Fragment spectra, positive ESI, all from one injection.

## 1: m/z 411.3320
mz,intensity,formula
411.331,999,precursor
395.310,44,
394.304,155,C22H40N3O3+ (loss of NH3)
393.321,16,
367.344,15,
358.283,11,
353.285,49,
352.284,233,
351.301,41,
348.295,19,
308.295,43,
237.220,16,
176.120,21,
175.117,376,C6H15N4O2+
161.131,11,
159.094,42,
158.090,490,C6H12N3O2+
149.130,18,
141.062,14,
135.116,33,C10H15+
133.096,14,
130.095,36,C5H12N3O+
123.115,14,
121.098,39,
117.071,11,
116.068,179,
115.084,41,C5H11N2O+
114.101,31,C5H12N3+
113.066,16,
112.085,73,C5H10N3+
109.099,22,C8H13+
107.084,17,
95.083,17,
81.069,14,
70.065,21,C4H8N+
Identity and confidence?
A weak lead: FA 16:1 amide of arginine, C22H42N4O3, [M+H]+. (p = 0.64). RT = 355 s

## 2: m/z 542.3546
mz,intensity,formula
329.227,25,
328.222,88,
320.158,29,
314.202,26,
310.213,68,
302.151,59,
301.152,47,
300.148,24,
283.140,45,C17H19N2O2+
243.166,37,
243.130,32,
231.161,27,
230.152,113,C15H20NO+
229.152,622,C11H21N2O3+
226.116,30,
216.140,149,
215.137,999,C10H19N2O3+
211.142,36,
198.129,26,
197.127,178,C10H17N2O2+
188.145,44,
187.141,404,C9H19N2O2+
183.146,47,
171.110,27,
169.130,38,
159.088,119,
155.078,27,
151.072,25,
143.114,42,
142.122,26,
137.075,25,
136.073,133,
120.079,120,C8H10N+
110.070,36,
86.096,116,C5H12N+
70.064,50,C4H8N+
Identity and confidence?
Likely formula C26H47N5O7 ([M+H]+, ion C26H48N5O7+). (p = 0.86). RT = 225 s

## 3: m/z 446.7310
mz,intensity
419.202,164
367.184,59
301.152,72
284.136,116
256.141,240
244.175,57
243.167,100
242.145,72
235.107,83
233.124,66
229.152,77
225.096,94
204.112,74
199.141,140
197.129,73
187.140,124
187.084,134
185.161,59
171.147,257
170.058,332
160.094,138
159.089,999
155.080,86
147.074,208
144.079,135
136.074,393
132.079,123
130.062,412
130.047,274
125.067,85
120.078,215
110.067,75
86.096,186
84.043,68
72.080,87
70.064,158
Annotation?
By mass alone: 147.074 C5H11N2O3+, 86.096 C5H12N+, 84.043 C4H6NO+, 72.080 C4H10N+, 70.064 C4H8N+. Commonly read as 86.096 (leucine or isoleucine immonium), 70.064 (proline immonium), though other structures fit. RT = 216 s

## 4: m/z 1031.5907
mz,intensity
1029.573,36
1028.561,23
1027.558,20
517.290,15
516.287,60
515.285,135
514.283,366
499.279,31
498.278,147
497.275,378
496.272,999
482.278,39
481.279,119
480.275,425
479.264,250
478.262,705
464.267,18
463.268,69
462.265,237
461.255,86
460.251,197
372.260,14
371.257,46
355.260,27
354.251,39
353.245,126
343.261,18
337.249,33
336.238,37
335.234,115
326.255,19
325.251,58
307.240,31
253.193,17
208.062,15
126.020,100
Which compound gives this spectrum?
Tentative composition C52H91N2O14S2+. (p = 0.69). RT = 243 s

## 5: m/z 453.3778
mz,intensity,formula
453.378,999,precursor
437.356,53,
436.351,249,C25H46N3O3+ (loss of NH3)
395.335,79,
394.330,224,
189.135,65,
172.105,509,C7H14N3O2+
162.019,56,
130.081,221,
121.100,52,C9H13+
112.085,65,C5H10N3+
Annotation?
Likely formula C25H48N4O3 ([M+H]+, ion C25H49N4O3+). Likely class: Carboxylic acids and derivatives. (p = 0.97). RT = 414 s

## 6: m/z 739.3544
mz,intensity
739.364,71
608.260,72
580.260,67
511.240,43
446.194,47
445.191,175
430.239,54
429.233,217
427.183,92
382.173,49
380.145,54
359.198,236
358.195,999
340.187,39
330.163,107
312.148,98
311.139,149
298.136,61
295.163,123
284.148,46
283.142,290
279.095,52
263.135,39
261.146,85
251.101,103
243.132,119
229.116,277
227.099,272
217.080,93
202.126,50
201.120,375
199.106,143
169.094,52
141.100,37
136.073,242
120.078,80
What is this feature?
Ranked ion formulas (unconfirmed): C36H56N2O12P+ 0.09. RT = 225 s

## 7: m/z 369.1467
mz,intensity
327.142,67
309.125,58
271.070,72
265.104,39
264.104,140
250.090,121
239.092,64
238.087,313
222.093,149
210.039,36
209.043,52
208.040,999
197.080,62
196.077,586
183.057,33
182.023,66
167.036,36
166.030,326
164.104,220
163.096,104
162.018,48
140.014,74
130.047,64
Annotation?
Ranked ion formulas (unconfirmed): C17H25N2O5S+ 0.18. RT = 255 s

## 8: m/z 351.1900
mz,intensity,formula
351.191,190,precursor
309.179,96,C16H25N2O4+ (loss of C2H2O)
263.173,96,C15H23N2O2+ (loss of C3H4O3)
248.157,46,
247.149,111,
246.146,593,C15H20NO2+ (loss of C3H7NO3)
220.132,45,C13H18NO2+ (loss of C5H9NO3)
218.156,44,
213.161,28,
207.111,29,
192.098,43,
190.085,40,
182.118,60,
180.103,46,
163.074,36,
162.050,28,
131.084,35,
130.085,34,
129.072,43,
128.069,999,C6H10NO2+
126.052,66,C6H8NO2+
84.081,53,C5H10N+
82.064,99,C5H8N+
Annotation?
Tentative composition C18H27N2O5+. Likely class: Carboxylic acids and derivatives. (p = 0.88). RT = 267 s

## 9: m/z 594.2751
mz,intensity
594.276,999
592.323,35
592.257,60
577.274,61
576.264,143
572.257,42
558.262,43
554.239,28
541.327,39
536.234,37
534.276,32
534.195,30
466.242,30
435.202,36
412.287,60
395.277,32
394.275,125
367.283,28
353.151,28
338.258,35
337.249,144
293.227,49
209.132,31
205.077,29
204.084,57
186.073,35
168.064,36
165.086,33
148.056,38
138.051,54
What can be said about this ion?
Ranked ion formulas (unconfirmed): C28H46NNaO9P+ 0.09. RT = 278 s

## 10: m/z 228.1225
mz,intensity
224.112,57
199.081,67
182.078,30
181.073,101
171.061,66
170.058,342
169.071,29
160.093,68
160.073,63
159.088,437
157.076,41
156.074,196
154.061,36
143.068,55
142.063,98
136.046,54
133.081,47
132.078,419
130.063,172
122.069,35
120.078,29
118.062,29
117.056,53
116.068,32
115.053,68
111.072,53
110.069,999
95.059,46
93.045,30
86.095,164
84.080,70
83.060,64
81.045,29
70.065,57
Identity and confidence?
By mass alone: 86.095 C5H12N+, 84.080 C5H10N+, 83.060 C4H7N2+, 70.065 C4H8N+. Commonly read as 86.095 (leucine or isoleucine immonium), though other structures fit. RT = 168 s

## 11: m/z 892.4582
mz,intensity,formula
892.456,293,precursor
747.383,30,
746.389,68,C38H52N9O7+ (loss of C6H10O4)
695.324,99,
694.319,279,
645.340,42,
617.346,29,
548.251,42,
533.263,62,
532.259,298,
531.255,999,
514.238,26,
513.246,112,
459.257,57,
447.201,52,
434.201,59,
419.205,31,
416.193,22,
388.184,38,
386.188,66,
385.185,181,
367.174,44,
362.206,55,
285.142,47,
284.136,281,C16H18N3O2+
261.121,21,
257.142,33,
256.142,160,C15H18N3O+
248.121,141,
233.126,24,
199.142,94,C10H19N2O2+
171.147,35,
159.088,50,
147.074,28,
136.073,67,
125.068,22,
What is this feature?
Likely CC(C)C(N)C(=O)NC(C(=O)NC(Cc1ccc(O)cc1)C(=O)N1CCCC1C(=O)NC(Cc1c[nH]c2ccccc12)C(=O)NC(C(=O)NC(CCC(N)=O)C(=O)O)C(C)O)C(C)C or a close isomer (C44H61N9O11, [M+H]+). Likely class: Polypeptides. (p = 0.77). RT = 217 s.
Ranked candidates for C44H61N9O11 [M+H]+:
  CC(C)C(N)C(=O)NC(C(=O)NC(Cc1ccc(O)cc1)C(=O)N1CCCC1C(=O)NC(Cc1c[nH]c2ccccc12)C(=O)NC(C(=O)NC(CCC(N)=O)C(=O)O)C(C)O)C(C)C: 0.77
  none of these: 0.23

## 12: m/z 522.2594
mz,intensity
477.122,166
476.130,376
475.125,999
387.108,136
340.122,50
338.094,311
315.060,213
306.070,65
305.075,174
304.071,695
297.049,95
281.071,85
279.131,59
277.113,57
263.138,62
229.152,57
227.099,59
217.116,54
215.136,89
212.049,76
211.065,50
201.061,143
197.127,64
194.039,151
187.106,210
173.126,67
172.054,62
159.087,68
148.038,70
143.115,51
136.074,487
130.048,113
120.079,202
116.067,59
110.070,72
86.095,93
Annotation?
By mass alone: 130.048 C5H8NO3+, 86.095 C5H12N+. RT = 176 s

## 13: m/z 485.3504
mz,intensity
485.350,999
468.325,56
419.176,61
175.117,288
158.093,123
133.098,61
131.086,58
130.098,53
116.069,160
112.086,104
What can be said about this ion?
By mass alone: 116.069 C5H10NO2+. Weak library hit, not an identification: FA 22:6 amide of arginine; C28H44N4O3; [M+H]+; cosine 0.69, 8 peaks. RT = 372 s

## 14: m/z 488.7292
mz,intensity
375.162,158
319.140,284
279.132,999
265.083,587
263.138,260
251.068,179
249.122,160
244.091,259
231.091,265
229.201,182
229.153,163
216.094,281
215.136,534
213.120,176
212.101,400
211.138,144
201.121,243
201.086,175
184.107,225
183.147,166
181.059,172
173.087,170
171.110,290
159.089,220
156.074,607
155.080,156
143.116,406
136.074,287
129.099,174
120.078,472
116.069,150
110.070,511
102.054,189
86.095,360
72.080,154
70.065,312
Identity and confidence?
By mass alone: 116.069 C5H10NO2+, 102.054 C4H8NO2+, 86.095 C5H12N+, 72.080 C4H10N+, 70.065 C4H8N+. Commonly read as 86.095 (leucine or isoleucine immonium), 70.065 (proline immonium), though other structures fit. RT = 189 s

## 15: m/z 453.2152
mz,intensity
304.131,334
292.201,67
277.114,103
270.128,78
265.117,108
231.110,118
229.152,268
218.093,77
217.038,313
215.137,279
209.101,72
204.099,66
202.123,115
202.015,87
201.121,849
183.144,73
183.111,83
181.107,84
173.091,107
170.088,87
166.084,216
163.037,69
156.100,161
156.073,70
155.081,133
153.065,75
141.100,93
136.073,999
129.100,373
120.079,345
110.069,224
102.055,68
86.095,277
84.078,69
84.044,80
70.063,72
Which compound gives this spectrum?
By mass alone: 120.079 C8H10N+, 102.055 C4H8NO2+, 86.095 C5H12N+, 84.044 C4H6NO+. Commonly read as 120.079 (phenylalanine immonium), 86.095 (leucine or isoleucine immonium), though other structures fit. RT = 189 s

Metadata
Organism or sample type: Mus musculus
Acquired on: impact
Method: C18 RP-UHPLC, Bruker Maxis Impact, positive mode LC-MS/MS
